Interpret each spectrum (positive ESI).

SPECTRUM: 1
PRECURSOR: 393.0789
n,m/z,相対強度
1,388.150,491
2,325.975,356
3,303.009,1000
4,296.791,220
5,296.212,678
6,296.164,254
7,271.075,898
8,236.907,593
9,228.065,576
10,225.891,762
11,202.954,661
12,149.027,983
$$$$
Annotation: Best ion formula, uncertain: C20H14ClN4O3+. A better scan would help confirm this. tR 197 s.

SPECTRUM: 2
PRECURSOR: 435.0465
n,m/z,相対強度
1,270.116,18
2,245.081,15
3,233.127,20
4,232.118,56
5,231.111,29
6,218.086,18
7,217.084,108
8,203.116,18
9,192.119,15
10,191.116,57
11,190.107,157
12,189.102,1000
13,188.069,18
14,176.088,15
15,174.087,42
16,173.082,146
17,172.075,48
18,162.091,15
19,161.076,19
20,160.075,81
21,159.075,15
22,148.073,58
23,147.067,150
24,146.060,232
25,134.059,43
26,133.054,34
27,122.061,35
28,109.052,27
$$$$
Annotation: Formula: undetermined. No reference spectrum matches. tR 249 s.

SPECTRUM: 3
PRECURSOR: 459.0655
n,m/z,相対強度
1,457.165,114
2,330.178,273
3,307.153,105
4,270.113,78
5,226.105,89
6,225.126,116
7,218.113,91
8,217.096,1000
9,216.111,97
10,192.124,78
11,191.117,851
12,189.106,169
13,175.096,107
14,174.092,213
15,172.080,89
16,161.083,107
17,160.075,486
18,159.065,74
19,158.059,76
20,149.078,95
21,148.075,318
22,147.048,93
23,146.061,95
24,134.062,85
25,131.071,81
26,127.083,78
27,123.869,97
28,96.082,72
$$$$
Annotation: Best ion formula, uncertain: C23H16NaO9+. This ion alone may not settle the call. Much of the strong signal is not assigned to this ion. tR 258 s.

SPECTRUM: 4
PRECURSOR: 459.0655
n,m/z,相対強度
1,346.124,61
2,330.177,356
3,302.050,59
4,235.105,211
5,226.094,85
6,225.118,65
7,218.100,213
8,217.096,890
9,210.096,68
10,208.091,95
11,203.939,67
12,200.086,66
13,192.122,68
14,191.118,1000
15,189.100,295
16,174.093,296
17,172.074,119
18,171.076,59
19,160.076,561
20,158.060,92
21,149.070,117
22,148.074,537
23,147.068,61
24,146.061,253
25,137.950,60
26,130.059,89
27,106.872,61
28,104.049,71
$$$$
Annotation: Composition C23H16NaO9+; not identified further. This ion alone may not settle the call. Much of the strong signal is not assigned to this ion. tR 260 s.

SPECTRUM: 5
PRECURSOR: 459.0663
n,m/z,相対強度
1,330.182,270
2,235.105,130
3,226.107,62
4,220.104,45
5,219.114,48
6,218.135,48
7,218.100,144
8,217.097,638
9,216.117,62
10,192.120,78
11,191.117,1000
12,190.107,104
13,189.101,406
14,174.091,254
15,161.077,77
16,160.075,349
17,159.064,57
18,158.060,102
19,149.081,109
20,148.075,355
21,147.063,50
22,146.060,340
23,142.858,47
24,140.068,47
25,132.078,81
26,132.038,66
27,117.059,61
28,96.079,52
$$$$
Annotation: Composition C23H16NaO9+; not identified further. This ion alone may not settle the call. Much of the strong signal is not assigned to this ion. tR 262 s.

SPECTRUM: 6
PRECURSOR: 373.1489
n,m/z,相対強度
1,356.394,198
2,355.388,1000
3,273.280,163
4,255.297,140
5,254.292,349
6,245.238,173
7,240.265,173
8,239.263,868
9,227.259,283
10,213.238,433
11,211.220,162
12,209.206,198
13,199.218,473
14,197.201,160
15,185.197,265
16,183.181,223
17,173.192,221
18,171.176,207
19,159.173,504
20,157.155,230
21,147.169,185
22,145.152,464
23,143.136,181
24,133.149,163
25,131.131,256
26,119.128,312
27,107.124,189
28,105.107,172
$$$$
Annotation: Low-mass fragments fit 159.173 C10H23O+, 131.131 C5H15N4+, 119.128 C4H15N4+. Formula: undetermined. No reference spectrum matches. tR 293 s.

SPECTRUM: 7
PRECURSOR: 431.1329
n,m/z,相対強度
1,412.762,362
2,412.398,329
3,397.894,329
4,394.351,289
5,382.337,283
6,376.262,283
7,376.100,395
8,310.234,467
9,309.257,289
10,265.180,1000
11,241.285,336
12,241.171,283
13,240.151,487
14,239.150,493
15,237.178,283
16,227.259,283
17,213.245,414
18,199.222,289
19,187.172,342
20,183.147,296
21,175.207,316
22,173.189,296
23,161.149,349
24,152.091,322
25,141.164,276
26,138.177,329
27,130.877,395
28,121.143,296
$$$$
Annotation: Low-mass fragments fit 173.189 C11H25O+, 141.164 C10H21+. Formula: undetermined. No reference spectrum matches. tR 293 s.

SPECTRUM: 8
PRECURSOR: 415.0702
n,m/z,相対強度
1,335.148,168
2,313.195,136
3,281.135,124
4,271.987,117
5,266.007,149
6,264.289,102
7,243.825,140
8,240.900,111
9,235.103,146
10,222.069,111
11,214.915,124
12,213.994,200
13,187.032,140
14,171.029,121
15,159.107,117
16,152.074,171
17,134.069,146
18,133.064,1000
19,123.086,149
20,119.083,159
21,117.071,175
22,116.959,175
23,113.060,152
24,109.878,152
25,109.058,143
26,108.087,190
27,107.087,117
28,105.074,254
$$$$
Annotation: Best ion formula, uncertain: C23H21Cl2OS+. A better scan would help confirm this. Much of the strong signal is not assigned to this ion. tR 338 s.

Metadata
Instrument: maXis
Method: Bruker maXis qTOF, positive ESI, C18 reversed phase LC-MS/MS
Material: natural product library compound MLS001075745
Run type: standard
Project: NIH Natural Products Library
